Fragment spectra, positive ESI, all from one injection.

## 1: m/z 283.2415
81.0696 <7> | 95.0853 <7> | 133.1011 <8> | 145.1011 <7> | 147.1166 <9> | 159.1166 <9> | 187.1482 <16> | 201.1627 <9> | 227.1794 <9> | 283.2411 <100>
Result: Best ion formula, uncertain: C21H31+. Estimated probability 0.77. Eluted at 4.4 min.
Structure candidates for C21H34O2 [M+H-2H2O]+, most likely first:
C=CC1CCC2C3C(O)CC4CC(O)CCC4(C)C3CCC12C 0.19
C=CC1CCC2C3CCC4CC(O)CCC4(C)C3CC(O)C12C 0.07
3alpha-hydroxy-5alpha-pregnan-20-one, CC(=O)C1CCC2C3CCC4CC(O)CCC4(C)C3CCC12C 0.06
none of these 0.68
Peak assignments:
283.2411: C21H31+ (precursor)
227.1794: C17H23+
201.1627: C15H21+
187.1482: C14H19+
159.1166: C12H15+
147.1166: C11H15+
145.1011: C11H13+
133.1011: C10H13+
95.0853: C7H11+
81.0696: C6H9+

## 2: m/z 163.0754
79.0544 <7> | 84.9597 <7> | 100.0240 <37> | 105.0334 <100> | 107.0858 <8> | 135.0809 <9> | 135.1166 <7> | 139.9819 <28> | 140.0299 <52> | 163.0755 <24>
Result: Ion formula C10H11O2+; adduct and structure open. Eluted at 4.2 min.

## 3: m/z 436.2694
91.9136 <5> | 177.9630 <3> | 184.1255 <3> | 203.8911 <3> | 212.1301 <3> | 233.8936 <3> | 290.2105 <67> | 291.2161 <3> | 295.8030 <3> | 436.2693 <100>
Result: Best ion formula, uncertain: C24H38NO6+. Estimated probability 0.72. Eluted at 4.0 min.
Peak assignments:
436.2693: C24H38NO6+ (precursor)
290.2105: C18H28NO2+

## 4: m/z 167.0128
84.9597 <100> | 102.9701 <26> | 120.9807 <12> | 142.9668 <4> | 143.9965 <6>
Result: Likely inorganic or metal-containing ion. Estimated probability 0.80. Eluted at 4.3 min.

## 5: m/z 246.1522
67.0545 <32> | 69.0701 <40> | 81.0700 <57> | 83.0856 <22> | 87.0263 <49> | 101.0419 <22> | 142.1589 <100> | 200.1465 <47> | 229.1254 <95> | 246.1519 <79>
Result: Likely 2-octyl-1,3-thiazolidine-4-carboxylic acid, CCCCCCCCC1NC(C(=O)O)CS1 (C12H23NO2S, [M+H]+). Estimated probability 0.70. Eluted at 4.3 min.
Structure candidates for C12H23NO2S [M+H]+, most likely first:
2-octyl-1,3-thiazolidine-4-carboxylic acid, CCCCCCCCC1NC(C(=O)O)CS1 0.70
none of these 0.30
Peak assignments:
246.1519: C12H24NO2S+ (precursor)
229.1254: C12H21O2S+
200.1465: C11H22NS+
142.1589: C9H20N+
101.0419: C5H9S+
87.0263: C4H7S+
83.0856: C6H11+
81.0700: C6H9+
69.0701: C5H9+
67.0545: C5H7+

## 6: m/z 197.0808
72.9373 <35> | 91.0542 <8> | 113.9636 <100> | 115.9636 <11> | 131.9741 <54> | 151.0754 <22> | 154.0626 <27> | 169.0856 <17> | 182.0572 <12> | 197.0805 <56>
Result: C10H13O4+; most likely C10H12O4 as [M+H]+. No structure assigned. Much of the strong signal is not assigned to this ion. Eluted at 4.0 min.

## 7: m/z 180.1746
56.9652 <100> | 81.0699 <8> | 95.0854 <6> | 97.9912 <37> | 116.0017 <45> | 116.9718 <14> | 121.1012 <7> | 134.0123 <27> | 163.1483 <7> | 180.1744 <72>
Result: Ion formula C12H22N+; adduct and structure open. May be an in-source fragment. Much of the strong signal is not assigned to this ion. Eluted at 4.3 min.

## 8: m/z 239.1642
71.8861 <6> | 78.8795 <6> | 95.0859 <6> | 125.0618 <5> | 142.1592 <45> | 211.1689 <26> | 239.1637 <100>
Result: Ion formula C14H23O3+; adduct and structure open. This scan alone may not settle the call. Eluted at 4.2 min.

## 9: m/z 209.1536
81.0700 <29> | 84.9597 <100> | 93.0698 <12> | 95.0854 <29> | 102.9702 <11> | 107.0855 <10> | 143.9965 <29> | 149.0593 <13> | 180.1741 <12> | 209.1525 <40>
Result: Ion formula C13H21O2+; adduct and structure open. Much of the strong signal is not assigned to this ion. Eluted at 4.3 min.

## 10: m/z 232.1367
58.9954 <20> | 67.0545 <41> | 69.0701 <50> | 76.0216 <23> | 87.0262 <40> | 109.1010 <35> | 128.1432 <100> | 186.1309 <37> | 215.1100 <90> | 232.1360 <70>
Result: Likely 2-heptyl-1,3-thiazolidine-4-carboxylic acid, CCCCCCCC1NC(C(=O)O)CS1 (C11H21NO2S, [M+H]+). Likely class: Carboxylic acids and derivatives. Estimated probability 0.71. Eluted at 3.9 min.
Structure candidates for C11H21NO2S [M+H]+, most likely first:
2-heptyl-1,3-thiazolidine-4-carboxylic acid, CCCCCCCC1NC(C(=O)O)CS1 0.71
2-heptan-3-yl-1,3-thiazolidine-4-carboxylic acid, CCCCC(CC)C1NC(C(=O)O)CS1 0.03
none of these 0.26
Peak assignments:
232.1360: C11H22NO2S+ (precursor)
215.1100: C11H19O2S+
186.1309: C10H20NS+
128.1432: C8H18N+
109.1010: C8H13+
87.0262: C4H7S+
76.0216: C2H6NS+
69.0701: C5H9+
67.0545: C5H7+
58.9954: C2H3S+

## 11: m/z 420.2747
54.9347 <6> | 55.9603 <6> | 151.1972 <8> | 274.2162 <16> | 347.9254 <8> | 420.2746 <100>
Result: Best ion formula, uncertain: C24H38NO5+. Eluted at 4.1 min.

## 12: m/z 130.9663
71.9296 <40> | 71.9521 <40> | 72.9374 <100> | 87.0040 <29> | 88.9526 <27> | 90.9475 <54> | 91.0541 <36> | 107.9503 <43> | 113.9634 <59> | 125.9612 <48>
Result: Likely inorganic or metal-containing ion. Estimated probability 0.80. Eluted at 3.7 min.

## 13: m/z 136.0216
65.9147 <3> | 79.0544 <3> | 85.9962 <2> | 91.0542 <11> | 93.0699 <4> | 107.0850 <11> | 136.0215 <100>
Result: Not annotated. Eluted at 3.9 min.

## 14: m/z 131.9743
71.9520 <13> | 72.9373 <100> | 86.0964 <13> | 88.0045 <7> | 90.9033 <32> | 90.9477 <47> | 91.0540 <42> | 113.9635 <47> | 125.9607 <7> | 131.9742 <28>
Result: Likely inorganic or metal-containing ion. Estimated probability 0.80. Eluted at 4.4 min.

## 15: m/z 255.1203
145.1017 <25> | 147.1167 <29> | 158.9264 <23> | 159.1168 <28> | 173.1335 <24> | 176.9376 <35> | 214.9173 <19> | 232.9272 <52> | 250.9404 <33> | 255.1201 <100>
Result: Likely inorganic or metal-containing ion. This scan alone may not settle the call. Estimated probability 0.78. Eluted at 3.9 min.

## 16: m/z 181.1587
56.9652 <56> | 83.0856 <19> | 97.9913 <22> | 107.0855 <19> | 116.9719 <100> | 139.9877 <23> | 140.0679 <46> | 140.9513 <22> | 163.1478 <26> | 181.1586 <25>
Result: Ion formula C12H21O+; adduct and structure open. Another ion of the same compound would help confirm this. Much of the strong signal is not assigned to this ion. Eluted at 4.3 min.

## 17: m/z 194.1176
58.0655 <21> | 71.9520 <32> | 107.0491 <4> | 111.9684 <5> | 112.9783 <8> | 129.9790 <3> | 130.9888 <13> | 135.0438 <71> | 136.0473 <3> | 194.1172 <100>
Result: C11H16NO2+; most likely C11H16NO2 as [M]+. No structure assigned. Estimated probability 0.81. Eluted at 4.1 min.
Structure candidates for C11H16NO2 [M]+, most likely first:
(4-carboxyphenyl)methyl-trimethylazanium, C[N+](C)(C)Cc1ccc(C(=O)O)cc1 0.48
(3-carboxyphenyl)methyl-trimethylazanium, C[N+](C)(C)Cc1cccc(C(=O)O)c1 0.03
none of these 0.49
Peak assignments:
194.1172: C11H16NO2+ (precursor)
135.0438: C8H7O2+
107.0491: C7H7O+
58.0655: C3H8N+

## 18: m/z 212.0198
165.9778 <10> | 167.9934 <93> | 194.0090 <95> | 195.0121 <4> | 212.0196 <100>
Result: Likely 2-(1,3-benzothiazol-2-ylsulfanyl)ethanol, OCCSc1nc2ccccc2s1 (C9H9NOS2, [M+H]+). Estimated probability 0.79. Eluted at 4.1 min.
Structure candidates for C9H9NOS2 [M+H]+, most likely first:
2-(1,3-benzothiazol-2-ylsulfanyl)ethanol, OCCSc1nc2ccccc2s1 0.79
none of these 0.21
Peak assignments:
212.0196: C9H10NOS2+ (precursor)
194.0090: C9H8NS2+
167.9934: C7H6NS2+
165.9778: C7H4NS2+

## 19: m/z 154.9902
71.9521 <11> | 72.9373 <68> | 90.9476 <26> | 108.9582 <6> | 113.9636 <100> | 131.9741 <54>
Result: Likely inorganic or metal-containing ion. Estimated probability 0.80. Eluted at 3.8 min.

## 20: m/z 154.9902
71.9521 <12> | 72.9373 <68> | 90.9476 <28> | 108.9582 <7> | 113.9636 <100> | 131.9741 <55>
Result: Likely inorganic or metal-containing ion. Estimated probability 0.80. Eluted at 4.3 min.

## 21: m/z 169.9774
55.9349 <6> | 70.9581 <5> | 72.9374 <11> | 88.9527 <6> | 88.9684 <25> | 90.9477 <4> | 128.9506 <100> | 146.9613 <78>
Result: Likely inorganic or metal-containing ion. Estimated probability 0.80. Eluted at 3.9 min.

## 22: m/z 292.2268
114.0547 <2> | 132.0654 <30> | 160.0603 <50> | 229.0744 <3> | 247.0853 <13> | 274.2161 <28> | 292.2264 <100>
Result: Best ion formula, uncertain: C18H30NO2+. Eluted at 4.0 min.

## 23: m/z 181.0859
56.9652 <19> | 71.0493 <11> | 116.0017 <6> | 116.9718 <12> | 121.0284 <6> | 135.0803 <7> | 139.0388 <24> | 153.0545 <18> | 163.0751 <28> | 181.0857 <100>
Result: C10H13O3+; most likely C10H12O3 as [M+H]+. No structure assigned. Estimated probability 0.79. Eluted at 4.4 min.
Structure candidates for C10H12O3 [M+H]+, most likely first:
1-(2,4-Dihydroxyphenyl)-1-butanone, CCCC(=O)c1ccc(O)cc1O 0.07
4-hydroxy-6-[(E)-pent-1-enyl]pyran-2-one, CCCC=Cc1cc(O)cc(=O)o1 0.05
none of these 0.88
Peak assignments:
181.0857: C10H13O3+ (precursor)
163.0751: C10H11O2+
153.0545: C8H9O3+
139.0388: C7H7O3+
135.0803: C9H11O+
121.0284: C7H5O2+
71.0493: C4H7O+

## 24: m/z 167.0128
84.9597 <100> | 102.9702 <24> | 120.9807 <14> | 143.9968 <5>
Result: Likely inorganic or metal-containing ion. Estimated probability 0.80. Eluted at 3.7 min.

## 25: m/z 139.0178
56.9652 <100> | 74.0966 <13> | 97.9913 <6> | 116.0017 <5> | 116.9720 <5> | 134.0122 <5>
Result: Likely inorganic or metal-containing ion. Estimated probability 0.80. Eluted at 4.4 min.

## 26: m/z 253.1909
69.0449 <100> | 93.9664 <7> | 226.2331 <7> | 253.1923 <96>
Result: Best ion formula, uncertain: C14H25N2O2+. Estimated probability 0.89. Eluted at 4.2 min.
Structure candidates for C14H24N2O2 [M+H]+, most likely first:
11-imidazol-1-ylundecanoic acid, O=C(O)CCCCCCCCCCn1ccnc1 0.22
none of these 0.78
Peak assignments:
253.1923: C14H25N2O2+ (precursor)
69.0449: C3H5N2+

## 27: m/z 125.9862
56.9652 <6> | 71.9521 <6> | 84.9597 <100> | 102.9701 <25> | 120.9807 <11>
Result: Reads as calcium adduct ion (CaC3H4NO2+). Estimated probability 0.65. Eluted at 4.0 min.

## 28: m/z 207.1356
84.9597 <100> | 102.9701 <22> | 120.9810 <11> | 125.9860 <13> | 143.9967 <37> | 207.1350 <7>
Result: Ion formula C11H20NaO2+; adduct and structure open. Another ion of the same compound would help confirm this. Much of the strong signal is not assigned to this ion. Eluted at 4.3 min.

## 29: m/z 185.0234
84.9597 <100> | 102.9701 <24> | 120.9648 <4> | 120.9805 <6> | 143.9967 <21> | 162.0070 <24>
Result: Reads as calcium adduct ion (CaC5H9N2O3+). Estimated probability 0.93. Eluted at 3.8 min.

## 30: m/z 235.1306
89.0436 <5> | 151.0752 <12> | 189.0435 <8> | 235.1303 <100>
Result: Best ion formula, uncertain: C12H20NaO3+. Eluted at 4.1 min.

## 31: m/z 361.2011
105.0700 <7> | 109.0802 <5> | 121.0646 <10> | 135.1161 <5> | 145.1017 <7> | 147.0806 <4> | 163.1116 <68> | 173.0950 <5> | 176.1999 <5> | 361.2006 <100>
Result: [M+H]+ of C21H28O5; best candidate, uncertain: Cortisone, CC12CCC(=O)C=C1CCC1C2C(=O)CC2(C)C1CCC2(O)C(=O)CO. Likely class: Steroids and steroid derivatives. Estimated probability 0.64. Eluted at 3.9 min.
Structure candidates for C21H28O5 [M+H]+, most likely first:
Cortisone, CC12CCC(=O)C=C1CCC1C2C(=O)CC2(C)C1CCC2(O)C(=O)CO 0.64
none of these 0.36
Peak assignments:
361.2006: C21H29O5+ (precursor)
173.0950: C12H13O+
163.1116: C11H15O+
147.0806: C10H11O+
145.1017: C11H13+
135.1161: C10H15+
121.0646: C8H9O+
105.0700: C8H9+

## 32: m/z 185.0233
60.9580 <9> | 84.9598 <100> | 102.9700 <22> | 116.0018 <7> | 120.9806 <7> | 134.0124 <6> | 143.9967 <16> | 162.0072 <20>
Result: Reads as calcium adduct ion (CaC5H9N2O3+). Estimated probability 0.93. Eluted at 4.3 min.

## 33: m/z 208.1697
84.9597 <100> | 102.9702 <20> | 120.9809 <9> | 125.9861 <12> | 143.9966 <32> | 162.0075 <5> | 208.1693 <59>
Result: Best ion formula, uncertain: C13H22NO+. This scan alone may not settle the call. Much of the strong signal is not assigned to this ion. Eluted at 4.1 min.

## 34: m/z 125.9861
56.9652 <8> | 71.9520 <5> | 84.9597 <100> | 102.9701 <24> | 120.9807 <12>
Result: Reads as calcium adduct ion (CaC3H4NO2+). Estimated probability 0.65. Eluted at 4.5 min.

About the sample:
Organism or sample type: Homo sapiens
Mass spectrometer: Q Exactive
Sampling clock time: 5:20
Time: Visit2
Clinical group: sleep deprivation
Method: C18 positive mode Q Exactive
Material: blood plasma
Extract: methanol-water (4:1)
Data set: ONR Primary - Human-Plasma
MassIVE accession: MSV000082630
